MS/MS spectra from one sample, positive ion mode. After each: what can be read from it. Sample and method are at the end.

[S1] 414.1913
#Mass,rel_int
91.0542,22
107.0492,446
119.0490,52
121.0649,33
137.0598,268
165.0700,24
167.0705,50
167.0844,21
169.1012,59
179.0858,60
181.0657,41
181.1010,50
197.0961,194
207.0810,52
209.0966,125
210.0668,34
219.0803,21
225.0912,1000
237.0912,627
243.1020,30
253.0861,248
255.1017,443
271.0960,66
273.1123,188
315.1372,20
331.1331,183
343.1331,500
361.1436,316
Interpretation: Tentatively OCc1cc(CO)c(O)c(Cc2cc(Cc3cccc(CO)c3O)ccc2O)c1 or a related isomer (C23H24O6, [M+NH4]+). Confidence 0.51. tR 3.4 min.
Peaks: 107.0492 C7H7O+ | 119.0490 C8H7O+ | 137.0598 C8H9O2+ | 167.0705 C9H11O3+ | 169.1012 C13H13+ | 179.0858 C14H11+ | 181.0657 C13H9O+ | 181.1010 C14H13+ | 197.0961 C14H13O+ | 207.0810 C15H11O+ | 209.0966 C15H13O+ | 225.0912 C15H13O2+ | 237.0912 C16H13O2+ | 253.0861 C16H13O3+ | 255.1017 C16H15O3+ | 271.0960 C16H15O4+ | 273.1123 C16H17O4+ | 331.1331 C22H19O3+ loss of CH9NO3 | 343.1331 C23H19O3+ loss of H9NO3 | 361.1436 C23H21O4+ loss of 2 H2O + NH3

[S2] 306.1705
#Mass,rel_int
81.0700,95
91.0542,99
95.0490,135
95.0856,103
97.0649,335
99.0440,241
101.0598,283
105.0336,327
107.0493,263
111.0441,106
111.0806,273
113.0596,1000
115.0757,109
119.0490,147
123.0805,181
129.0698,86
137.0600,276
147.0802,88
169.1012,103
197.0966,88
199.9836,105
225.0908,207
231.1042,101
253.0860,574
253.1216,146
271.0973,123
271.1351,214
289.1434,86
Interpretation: Likely formula C17H20O4 ([M+NH4]+, ion C17H24NO4+). Confidence 0.84. tR 3.3 min.
Candidates for C17H23NO4 [M+H]+, with the chance of each: Cetraxate, NCC1CCC(C(=O)Oc2ccc(CCC(=O)O)cc2)CC1 (0.12) | something else (0.88)
Peaks: 81.0700 C6H9+ | 91.0542 C7H7+ | 95.0490 C6H7O+ | 95.0856 C7H11+ | 97.0649 C6H9O+ | 99.0440 C5H7O2+ | 101.0598 C5H9O2+ | 105.0336 C7H5O+ | 107.0493 C7H7O+ | 111.0441 C6H7O2+ | 111.0806 C7H11O+ | 113.0596 C6H9O2+ | 115.0757 C6H11O2+ | 119.0490 C8H7O+ | 129.0698 C10H9+ | 137.0600 C8H9O2+ | 147.0802 C10H11O+ | 169.1012 C13H13+ | 197.0966 C14H13O+ | 225.0908 C15H13O2+ loss of C2H11NO2 | 253.1216 C17H17O2+ loss of 2 H2O + NH3 | 271.1351 C17H19O3+ loss of H2O + NH3 | 289.1434 C17H21O4+ loss of NH3

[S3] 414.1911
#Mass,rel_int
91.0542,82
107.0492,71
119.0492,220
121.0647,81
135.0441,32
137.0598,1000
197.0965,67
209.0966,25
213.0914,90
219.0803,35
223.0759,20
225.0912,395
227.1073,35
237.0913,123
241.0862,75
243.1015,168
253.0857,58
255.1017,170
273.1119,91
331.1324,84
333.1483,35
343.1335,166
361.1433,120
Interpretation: Tentatively OCc1cc(CO)c(O)c(Cc2cc(Cc3cccc(CO)c3O)ccc2O)c1 or a related isomer (C23H24O6, [M+NH4]+). Confidence 0.51. tR 3.3 min.
Peaks: 91.0542 C7H7+ | 107.0492 C7H7O+ | 119.0492 C8H7O+ | 121.0647 C8H9O+ | 137.0598 C8H9O2+ | 197.0965 C14H13O+ | 213.0914 C14H13O2+ | 225.0912 C15H13O2+ | 237.0913 C16H13O2+ | 241.0862 C15H13O3+ | 243.1015 C15H15O3+ | 253.0857 C16H13O3+ | 255.1017 C16H15O3+ | 273.1119 C16H17O4+ | 331.1324 C22H19O3+ loss of CH9NO3 | 343.1335 C23H19O3+ loss of H9NO3 | 361.1433 C23H21O4+ loss of 2 H2O + NH3

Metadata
Sample origin: Marinobacter
Acquired on: Q Exactive
Preparation in this study: C18 reversed-phase UHPLC on a Thermo Q Exactive, positive polarity data-dependent MS/MS.
Treatment: iron 3 mM
Data set: Bacterial inhibitory zone exp 20190118
Accession: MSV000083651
